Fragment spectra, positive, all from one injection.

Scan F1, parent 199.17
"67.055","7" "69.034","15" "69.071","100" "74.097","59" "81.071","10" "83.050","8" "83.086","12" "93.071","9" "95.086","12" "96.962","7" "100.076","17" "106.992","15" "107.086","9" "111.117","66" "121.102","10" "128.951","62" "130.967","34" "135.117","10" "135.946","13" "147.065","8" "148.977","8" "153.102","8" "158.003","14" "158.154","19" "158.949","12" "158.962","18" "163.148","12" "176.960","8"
By mass alone: 158.154 C9H20NO+, 111.117 C8H15+, 95.086 C7H11+. Retention 231 s.

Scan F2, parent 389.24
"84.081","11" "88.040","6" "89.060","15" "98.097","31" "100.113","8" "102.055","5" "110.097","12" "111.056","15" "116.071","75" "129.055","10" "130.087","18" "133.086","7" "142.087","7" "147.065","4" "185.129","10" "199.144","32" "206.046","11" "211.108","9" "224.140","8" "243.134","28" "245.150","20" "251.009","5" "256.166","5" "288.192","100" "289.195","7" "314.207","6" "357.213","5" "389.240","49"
By mass alone: 130.087 C6H12NO2+, 116.071 C5H10NO2+, 111.056 C5H7N2O+, 98.097 C6H12N+, 89.060 C4H9O2+. Retention 230 s.

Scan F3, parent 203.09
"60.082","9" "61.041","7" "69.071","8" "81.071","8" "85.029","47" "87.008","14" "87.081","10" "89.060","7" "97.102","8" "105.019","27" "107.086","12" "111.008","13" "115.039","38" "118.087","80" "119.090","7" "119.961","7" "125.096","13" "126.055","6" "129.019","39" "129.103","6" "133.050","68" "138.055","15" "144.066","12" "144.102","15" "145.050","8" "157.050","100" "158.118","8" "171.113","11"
By mass alone: 157.050 C7H9O4+, 133.050 C5H9O4+, 129.019 C5H5O4+, 115.039 C5H7O3+, 105.019 C3H5O4+. Retention 223 s.

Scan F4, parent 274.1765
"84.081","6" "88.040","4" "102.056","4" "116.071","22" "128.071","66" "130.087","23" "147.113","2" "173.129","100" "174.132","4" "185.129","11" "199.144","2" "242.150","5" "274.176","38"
By mass alone: 173.129 C8H17N2O2+, 130.087 C6H12NO2+, 128.071 C6H10NO2+, 116.071 C5H10NO2+. Retention 222 s.

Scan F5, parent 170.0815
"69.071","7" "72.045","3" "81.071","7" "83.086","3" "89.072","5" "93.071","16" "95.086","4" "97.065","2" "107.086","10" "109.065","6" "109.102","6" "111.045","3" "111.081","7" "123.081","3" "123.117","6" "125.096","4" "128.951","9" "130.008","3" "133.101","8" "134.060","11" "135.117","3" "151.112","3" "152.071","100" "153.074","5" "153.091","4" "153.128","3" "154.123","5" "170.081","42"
By mass alone: 152.071 C8H10NO2+, 111.081 C7H11O+, 109.065 C7H9O+, 107.086 C8H11+, 93.071 C7H9+. Retention 225 s.

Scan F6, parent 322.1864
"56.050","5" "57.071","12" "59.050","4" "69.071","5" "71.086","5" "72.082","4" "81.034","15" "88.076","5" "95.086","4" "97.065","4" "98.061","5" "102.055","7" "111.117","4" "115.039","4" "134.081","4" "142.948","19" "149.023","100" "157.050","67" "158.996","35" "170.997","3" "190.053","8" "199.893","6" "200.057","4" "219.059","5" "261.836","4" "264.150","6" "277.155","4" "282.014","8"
By mass alone: 102.055 C4H8NO2+, 88.076 C4H10NO+. Retention 232 s.

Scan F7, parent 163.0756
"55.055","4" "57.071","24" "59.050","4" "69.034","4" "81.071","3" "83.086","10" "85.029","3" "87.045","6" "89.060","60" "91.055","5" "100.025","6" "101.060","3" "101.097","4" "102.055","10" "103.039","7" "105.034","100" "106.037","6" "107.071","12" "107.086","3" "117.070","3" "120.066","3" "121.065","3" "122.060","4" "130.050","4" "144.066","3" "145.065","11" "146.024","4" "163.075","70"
Unassigned. Retention 229 s.

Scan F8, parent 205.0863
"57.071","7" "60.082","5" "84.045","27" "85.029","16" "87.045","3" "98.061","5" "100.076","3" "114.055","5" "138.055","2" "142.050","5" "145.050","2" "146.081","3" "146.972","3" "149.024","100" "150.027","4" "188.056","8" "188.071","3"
Unassigned. Retention 227 s.

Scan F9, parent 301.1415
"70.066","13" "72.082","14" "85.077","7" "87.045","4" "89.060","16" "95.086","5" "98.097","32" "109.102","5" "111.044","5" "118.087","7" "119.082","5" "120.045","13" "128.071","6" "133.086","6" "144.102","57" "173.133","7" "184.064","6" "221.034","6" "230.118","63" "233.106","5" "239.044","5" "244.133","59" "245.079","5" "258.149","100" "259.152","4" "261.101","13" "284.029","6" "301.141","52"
By mass alone: 173.133 C13H17+, 144.102 C7H14NO2+, 118.087 C5H12NO2+, 98.097 C6H12N+, 89.060 C4H9O2+. Retention 236 s.

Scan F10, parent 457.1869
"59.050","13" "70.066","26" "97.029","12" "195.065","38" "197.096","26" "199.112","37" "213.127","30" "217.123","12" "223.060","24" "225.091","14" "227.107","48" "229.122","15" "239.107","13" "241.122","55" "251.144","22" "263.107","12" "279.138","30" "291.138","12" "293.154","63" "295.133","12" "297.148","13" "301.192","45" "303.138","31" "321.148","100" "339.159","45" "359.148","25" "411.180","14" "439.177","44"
Reads as calcium adduct ion (CaC16H35NO11+). Retention 226 s.

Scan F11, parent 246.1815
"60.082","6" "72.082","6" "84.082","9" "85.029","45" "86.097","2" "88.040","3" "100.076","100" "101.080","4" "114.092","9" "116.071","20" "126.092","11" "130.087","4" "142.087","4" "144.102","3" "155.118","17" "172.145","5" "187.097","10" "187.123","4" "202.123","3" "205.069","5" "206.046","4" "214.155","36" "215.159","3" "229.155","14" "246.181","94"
By mass alone: 155.118 C8H15N2O+, 126.092 C7H12NO+, 116.071 C5H10NO2+, 114.092 C6H12NO+, 100.076 C5H10NO+. Retention 223 s.

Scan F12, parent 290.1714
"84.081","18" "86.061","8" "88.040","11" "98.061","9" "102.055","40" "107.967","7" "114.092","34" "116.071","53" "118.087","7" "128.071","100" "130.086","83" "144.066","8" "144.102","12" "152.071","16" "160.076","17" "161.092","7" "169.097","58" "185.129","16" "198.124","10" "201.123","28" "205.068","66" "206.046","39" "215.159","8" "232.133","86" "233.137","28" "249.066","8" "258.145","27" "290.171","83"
By mass alone: 169.097 C8H13N2O2+, 130.086 C6H12NO2+, 128.071 C6H10NO2+, 116.071 C5H10NO2+, 102.055 C4H8NO2+. Retention 231 s.

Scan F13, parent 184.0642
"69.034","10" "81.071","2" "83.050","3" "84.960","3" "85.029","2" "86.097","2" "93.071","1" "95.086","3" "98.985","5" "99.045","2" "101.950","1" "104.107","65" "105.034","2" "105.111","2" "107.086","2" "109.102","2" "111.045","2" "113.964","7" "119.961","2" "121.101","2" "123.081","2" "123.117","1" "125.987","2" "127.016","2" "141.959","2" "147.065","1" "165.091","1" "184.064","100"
By mass alone: 104.107 C5H14NO+. Retention 239 s.

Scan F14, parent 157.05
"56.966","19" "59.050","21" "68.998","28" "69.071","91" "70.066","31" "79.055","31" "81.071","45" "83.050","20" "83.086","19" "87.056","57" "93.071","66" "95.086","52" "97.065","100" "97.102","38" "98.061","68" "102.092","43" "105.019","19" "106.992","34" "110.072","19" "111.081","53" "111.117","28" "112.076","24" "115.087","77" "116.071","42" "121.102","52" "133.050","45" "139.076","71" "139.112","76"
By mass alone: 105.019 C3H5O4+, 97.065 C6H9O+. Retention 232 s.

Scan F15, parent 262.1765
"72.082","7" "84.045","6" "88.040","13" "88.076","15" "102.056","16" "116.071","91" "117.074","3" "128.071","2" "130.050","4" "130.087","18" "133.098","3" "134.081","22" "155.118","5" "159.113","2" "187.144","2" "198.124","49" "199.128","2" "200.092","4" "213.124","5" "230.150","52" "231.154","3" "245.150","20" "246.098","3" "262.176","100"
By mass alone: 155.118 C8H15N2O+, 134.081 C5H12NO3+, 130.087 C6H12NO2+, 116.071 C5H10NO2+, 102.056 C4H8NO2+. Retention 225 s.

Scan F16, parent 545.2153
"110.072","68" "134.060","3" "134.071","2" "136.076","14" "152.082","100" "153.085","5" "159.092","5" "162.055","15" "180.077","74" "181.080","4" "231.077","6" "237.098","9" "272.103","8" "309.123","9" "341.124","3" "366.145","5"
By mass alone: 152.082 C7H10N3O+, 136.076 C8H10NO+, 110.072 C5H8N3+. Retention 224 s.

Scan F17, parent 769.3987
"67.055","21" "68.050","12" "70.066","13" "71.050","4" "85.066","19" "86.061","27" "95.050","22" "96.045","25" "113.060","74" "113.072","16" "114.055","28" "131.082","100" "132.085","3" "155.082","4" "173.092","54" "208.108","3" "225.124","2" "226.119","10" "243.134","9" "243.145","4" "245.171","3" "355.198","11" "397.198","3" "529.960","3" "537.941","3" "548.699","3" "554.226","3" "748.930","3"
By mass alone: 173.092 C7H13N2O3+, 131.082 C5H11N2O2+, 114.055 C5H8NO2+, 113.060 C6H9O2+, 96.045 C5H6NO+. Retention 222 s.

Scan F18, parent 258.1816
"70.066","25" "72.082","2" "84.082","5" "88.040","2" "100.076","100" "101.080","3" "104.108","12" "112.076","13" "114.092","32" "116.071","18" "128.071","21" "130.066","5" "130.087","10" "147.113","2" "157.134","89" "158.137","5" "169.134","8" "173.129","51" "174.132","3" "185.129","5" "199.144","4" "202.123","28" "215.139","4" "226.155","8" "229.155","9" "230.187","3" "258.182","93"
By mass alone: 173.129 C8H17N2O2+, 157.134 C8H17N2O+, 128.071 C6H10NO2+, 114.092 C6H12NO+, 100.076 C5H10NO+. Retention 223 s.

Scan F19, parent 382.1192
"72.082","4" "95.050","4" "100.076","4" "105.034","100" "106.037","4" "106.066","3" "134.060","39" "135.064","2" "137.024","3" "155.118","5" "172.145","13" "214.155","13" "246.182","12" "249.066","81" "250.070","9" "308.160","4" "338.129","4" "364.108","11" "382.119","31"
By mass alone: 172.145 C8H18N3O+, 155.118 C8H15N2O+. Retention 224 s.

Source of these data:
Source: Aspergillus terreus
Mass spectrometer: Q Exactive
Dataset: FAC-MS A terreus
